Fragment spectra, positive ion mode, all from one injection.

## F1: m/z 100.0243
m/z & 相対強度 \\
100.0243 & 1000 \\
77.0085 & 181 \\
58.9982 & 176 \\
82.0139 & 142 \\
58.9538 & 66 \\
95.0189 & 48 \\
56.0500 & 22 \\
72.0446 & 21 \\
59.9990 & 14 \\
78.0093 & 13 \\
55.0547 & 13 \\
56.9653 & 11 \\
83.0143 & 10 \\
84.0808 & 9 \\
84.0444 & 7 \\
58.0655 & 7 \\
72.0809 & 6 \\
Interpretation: Reads as magnesium adduct ion (MgC2H6NO2+). Retention 15 s.

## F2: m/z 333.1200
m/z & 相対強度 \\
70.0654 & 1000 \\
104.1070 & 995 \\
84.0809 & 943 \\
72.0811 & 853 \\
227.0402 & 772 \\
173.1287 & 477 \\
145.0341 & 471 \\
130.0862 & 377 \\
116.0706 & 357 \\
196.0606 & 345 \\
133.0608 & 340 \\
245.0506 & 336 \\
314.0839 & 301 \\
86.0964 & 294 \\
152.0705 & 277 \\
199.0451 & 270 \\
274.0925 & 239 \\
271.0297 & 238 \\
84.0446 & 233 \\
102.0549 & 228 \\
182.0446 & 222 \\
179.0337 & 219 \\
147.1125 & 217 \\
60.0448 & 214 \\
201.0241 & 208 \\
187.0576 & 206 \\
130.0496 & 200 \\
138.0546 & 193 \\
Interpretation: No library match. No formula scored well. By mass alone: 173.1287 C8H17N2O2+, 152.0705 C8H10NO2+, 147.1125 C6H15N2O2+, 130.0862 C6H12NO2+, 130.0496 C5H8NO3+, 116.0706 C5H10NO2+, 104.1070 C5H14NO+, 102.0549 C4H8NO2+, 86.0964 C5H12N+, 84.0809 C5H10N+, 84.0446 C4H6NO+, 72.0811 C4H10N+, 70.0654 C4H8N+, 60.0448 C2H6NO+. Possible markers: 104.1070 (choline), 86.0964 (leucine or isoleucine immonium), 84.0809 (lysine or pipecolate immonium). Retention 22 s.

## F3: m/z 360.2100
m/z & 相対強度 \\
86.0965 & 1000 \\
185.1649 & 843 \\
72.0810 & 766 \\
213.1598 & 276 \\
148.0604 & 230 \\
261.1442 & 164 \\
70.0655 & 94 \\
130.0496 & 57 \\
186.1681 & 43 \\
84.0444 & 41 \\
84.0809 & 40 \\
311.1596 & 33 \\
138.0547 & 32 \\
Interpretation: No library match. No formula scored well. By mass alone: 130.0496 C5H8NO3+, 86.0965 C5H12N+, 72.0810 C4H10N+, 70.0655 C4H8N+. Possible markers: 86.0965 (leucine or isoleucine immonium). Retention 43 s.

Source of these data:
Species: Homo sapiens
MS platform: Q Exactive
Preparation in this study: Fecal samples resuspended in 5 or 50 percent ACN or MeOH; Q Exactive LC-MS/MS.
Extract: 5% acetonitrile
Material: feces
Dataset: Fecal characterization test dataset
